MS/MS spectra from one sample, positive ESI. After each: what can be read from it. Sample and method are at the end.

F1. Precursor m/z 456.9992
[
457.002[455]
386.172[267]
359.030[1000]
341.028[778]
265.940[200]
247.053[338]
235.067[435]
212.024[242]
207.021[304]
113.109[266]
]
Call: No annotation.

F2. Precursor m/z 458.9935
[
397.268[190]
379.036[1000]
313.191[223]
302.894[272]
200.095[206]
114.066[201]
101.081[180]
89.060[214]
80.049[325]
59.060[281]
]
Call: Neutral losses: SO3 to 379.036. Low-mass fragments fit 114.066 C4H8N3O+, 89.060 C4H9O2+, 80.049 C5H6N+, 59.060 C2H7N2+. Commonly read as 89.060 (polyethylene glycol unit), though other structures fit.

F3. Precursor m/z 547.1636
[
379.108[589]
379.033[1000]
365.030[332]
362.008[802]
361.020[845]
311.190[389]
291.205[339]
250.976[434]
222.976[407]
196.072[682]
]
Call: Unassigned.
